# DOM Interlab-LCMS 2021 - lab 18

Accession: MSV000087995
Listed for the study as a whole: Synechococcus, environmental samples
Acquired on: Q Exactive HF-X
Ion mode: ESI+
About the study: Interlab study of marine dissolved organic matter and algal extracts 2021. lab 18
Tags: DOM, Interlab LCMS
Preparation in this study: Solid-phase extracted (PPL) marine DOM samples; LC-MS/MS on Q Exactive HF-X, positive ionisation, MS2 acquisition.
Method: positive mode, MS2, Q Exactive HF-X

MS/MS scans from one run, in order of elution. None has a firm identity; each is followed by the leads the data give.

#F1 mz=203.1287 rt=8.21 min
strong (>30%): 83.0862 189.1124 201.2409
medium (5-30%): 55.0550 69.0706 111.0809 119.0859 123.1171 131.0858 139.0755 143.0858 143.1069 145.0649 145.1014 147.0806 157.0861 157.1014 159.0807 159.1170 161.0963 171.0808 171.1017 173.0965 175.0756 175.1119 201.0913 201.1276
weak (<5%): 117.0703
Peaks explained: 189.1124 C9H17O4+, 171.1017 C9H15O3+, 143.1069 C8H15O2+, 139.0755 C8H11O2+, 111.0809 C7H11O+, 83.0862 C6H11+. C10H19O4+; most likely C10H18O4 as [M+H]+. No structure assigned.

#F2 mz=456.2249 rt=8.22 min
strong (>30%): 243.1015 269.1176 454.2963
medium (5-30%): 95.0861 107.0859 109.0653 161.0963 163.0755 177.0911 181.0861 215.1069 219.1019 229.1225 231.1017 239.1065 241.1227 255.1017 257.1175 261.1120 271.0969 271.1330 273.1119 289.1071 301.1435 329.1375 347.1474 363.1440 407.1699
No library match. Formula: undetermined. Fragments with one fitting formula: 109.0653 C7H9O+, 107.0859 C8H11+, 95.0861 C7H11+.

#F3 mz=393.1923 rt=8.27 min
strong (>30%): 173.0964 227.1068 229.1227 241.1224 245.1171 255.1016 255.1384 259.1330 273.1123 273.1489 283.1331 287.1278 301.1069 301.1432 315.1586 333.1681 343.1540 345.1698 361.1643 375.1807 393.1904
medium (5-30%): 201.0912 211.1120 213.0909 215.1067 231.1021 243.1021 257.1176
Fragment formulas: 375.1807 C21H27O6+, 315.1586 C19H23O4+, 301.1432 C18H21O4+, 273.1123 C16H17O4+. Tentative composition C21H29O7+. Confidence 0.87.

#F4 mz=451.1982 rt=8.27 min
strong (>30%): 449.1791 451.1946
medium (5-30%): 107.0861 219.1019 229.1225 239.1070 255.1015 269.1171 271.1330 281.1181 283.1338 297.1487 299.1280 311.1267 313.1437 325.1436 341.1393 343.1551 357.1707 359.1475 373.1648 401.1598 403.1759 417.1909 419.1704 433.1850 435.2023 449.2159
C23H31O9+; most likely C23H30O9 as [M+H]+. No structure assigned. Confidence 0.83.

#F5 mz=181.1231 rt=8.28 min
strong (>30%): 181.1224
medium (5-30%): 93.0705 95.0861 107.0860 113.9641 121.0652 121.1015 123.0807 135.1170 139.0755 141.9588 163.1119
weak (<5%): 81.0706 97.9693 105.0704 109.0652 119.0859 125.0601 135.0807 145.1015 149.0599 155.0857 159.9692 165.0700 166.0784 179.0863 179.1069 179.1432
C11H17O2+; most likely C11H16O2 as [M+H]+. No structure assigned. Confidence 0.77.

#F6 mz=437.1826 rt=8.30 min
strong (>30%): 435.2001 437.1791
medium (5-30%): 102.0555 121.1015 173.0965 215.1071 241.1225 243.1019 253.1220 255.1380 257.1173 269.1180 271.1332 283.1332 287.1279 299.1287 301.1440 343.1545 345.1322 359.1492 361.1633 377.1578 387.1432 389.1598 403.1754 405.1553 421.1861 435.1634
Tentative composition C22H29O9+. Confidence 0.57.

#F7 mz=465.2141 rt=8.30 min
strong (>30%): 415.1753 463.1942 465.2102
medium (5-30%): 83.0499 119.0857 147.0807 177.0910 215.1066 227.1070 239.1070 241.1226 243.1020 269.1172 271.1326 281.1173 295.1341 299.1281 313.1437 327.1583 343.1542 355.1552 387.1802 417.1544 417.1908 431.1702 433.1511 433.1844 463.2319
Tentative composition C24H33O9+. Confidence 0.54.
Structure candidates for C24H32O9 [M+H]+, most likely first: CC1=CC(=O)C(O)C2(C)C1CC1OC(=O)C(OC(=O)C(C)C)C3C4(C)OCC13C2C(O)C4O, p=11%; CCCC(=O)OC1C(=O)OC2CC3C(C)=CC(=O)C(O)C3(C)C3C4(O)OCC23C1C(C)C4O, p=8%; Renillafoulin A, CC(=O)OC1CCC(C)=CC2OC(=O)C(C)C2(O)C(OC(C)=O)C2C(C)(O)C(=O)C=CC12C, p=4%; other, p=77%

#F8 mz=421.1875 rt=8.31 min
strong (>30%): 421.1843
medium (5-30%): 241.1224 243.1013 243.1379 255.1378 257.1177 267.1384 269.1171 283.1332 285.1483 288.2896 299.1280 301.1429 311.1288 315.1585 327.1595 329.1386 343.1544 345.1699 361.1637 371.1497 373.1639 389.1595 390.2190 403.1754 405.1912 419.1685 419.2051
C22H29O8+; most likely C22H28O8 as [M+H]+. No structure assigned. Confidence 0.85.
Structure candidates for C22H28O8 [M+H]+, most likely first: COC(=O)C(CC=O)C1(C)CCC2C(=O)OC(c3ccoc3)CC2(C)C1C(=O)OC, p=19%; other, p=81%

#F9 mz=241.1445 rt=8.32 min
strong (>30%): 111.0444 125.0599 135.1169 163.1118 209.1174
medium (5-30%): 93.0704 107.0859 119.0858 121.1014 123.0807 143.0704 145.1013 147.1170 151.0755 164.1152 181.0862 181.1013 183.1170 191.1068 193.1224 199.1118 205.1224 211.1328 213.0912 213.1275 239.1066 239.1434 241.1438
Peaks explained: 163.1118 C11H15O+, 125.0599 C7H9O2+. C13H21O4+; most likely C13H20O4 as [M+H]+. No structure assigned. Confidence 0.82.

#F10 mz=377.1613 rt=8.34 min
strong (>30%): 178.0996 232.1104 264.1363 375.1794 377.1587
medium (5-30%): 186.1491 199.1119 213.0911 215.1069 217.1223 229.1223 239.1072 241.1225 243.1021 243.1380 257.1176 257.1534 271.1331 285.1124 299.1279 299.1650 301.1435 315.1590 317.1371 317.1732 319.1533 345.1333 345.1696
C20H25O7+; most likely C20H24O7 as [M+H]+. No structure assigned. Confidence 0.82.

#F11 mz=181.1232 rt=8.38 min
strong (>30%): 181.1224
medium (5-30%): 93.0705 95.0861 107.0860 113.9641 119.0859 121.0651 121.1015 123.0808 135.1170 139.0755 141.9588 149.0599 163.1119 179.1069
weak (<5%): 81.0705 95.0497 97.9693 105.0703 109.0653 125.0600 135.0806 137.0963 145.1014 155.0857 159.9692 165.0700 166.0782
C11H17O2+; most likely C11H16O2 as [M+H]+. No structure assigned. Confidence 0.78.

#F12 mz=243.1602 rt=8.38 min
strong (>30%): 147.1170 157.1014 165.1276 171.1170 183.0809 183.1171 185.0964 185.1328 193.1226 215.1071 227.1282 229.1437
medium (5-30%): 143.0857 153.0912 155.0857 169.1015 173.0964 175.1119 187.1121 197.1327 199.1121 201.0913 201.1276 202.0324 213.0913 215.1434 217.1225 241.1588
Assigned ions: 229.1437 C12H21O4+, 193.1226 C12H17O2+, 157.1014 C12H13+, 147.1170 C11H15+. Tentative composition C13H23O4+.

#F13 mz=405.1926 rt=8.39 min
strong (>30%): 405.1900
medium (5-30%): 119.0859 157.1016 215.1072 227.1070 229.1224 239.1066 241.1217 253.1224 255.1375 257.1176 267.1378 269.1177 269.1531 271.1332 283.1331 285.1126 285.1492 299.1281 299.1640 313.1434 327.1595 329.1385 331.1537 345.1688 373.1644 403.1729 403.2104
C22H29O7+; most likely C22H28O7 as [M+H]+. No structure assigned. Confidence 0.86.

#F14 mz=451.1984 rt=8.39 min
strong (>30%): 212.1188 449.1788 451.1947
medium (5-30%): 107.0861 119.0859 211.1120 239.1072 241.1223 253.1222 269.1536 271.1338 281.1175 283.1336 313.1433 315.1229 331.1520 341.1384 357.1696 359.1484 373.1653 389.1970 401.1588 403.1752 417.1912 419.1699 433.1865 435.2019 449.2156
Tentative composition C23H31O9+. Confidence 0.84.

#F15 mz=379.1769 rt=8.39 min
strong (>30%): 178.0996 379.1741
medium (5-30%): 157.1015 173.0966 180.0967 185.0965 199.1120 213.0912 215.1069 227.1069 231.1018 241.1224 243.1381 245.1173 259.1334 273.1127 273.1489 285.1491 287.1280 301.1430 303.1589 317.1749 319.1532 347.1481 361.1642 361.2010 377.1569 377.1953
Peaks explained: 347.1481 C19H23O6+, 301.1430 C18H21O4+, 287.1280 C17H19O4+. C20H27O7+; most likely C20H26O7 as [M+H]+. No structure assigned. Confidence 0.84.
Structure candidates for C20H26O7 [M+H]+, most likely first: COC1C2OC(=O)C(C2C(C)C)C2C3OC3C3(CC(C(C)=O)C(=O)O3)C12C (in silico), p=11%; C=C(C)C1(O)OC2CC3(C)OC(=CC3=O)C(C)C(OC)C3OC(=O)C1(C)C23, p=6%; CC=C1CC2(OC1=O)C1OC1C1(O)C3C(=O)OC(C3C(C)C)C(OC)C21C (in silico), p=4%; other, p=79%

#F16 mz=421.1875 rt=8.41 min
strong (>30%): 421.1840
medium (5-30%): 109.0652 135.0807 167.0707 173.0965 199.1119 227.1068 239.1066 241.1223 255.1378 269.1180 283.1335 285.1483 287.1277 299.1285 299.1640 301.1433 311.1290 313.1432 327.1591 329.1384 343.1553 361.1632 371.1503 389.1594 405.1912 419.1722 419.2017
Assigned ions: 389.1594 C21H25O7+, 343.1553 C20H23O5+, 329.1384 C19H21O5+, 283.1335 C18H19O3+. C22H29O8+; most likely C22H28O8 as [M+H]+. No structure assigned. Confidence 0.83.
Structure candidates for C22H28O8 [M+H]+, most likely first: COC(=O)C(CC=O)C1(C)CCC2C(=O)OC(c3ccoc3)CC2(C)C1C(=O)OC, p=26%; COC1=C(OC)C(=O)C2(C)C(C1)CC1OC(=O)CC3C(CO)=C(OC)C(=O)C2C13C, p=8%; other, p=66%

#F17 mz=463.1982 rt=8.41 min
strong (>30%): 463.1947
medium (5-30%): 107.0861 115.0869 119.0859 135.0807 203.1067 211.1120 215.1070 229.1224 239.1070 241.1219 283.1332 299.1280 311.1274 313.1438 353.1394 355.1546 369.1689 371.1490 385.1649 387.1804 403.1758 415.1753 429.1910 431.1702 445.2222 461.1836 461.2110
Tentative composition C24H31O9+. Confidence 0.80.

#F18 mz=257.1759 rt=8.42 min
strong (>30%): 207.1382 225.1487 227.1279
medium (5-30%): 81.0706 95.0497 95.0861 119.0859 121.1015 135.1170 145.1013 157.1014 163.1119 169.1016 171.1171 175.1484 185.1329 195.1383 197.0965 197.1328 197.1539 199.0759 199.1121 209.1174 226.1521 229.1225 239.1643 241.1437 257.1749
C14H25O4+; most likely C14H24O4 as [M+H]+. No structure assigned. Confidence 0.86.

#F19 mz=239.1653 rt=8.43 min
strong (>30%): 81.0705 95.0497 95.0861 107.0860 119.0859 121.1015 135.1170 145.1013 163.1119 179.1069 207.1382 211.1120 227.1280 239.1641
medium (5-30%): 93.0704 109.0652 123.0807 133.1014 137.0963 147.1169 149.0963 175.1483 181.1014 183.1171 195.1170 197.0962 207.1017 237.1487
C14H23O3+; most likely C14H22O3 as [M+H]+. No structure assigned. Confidence 0.81.
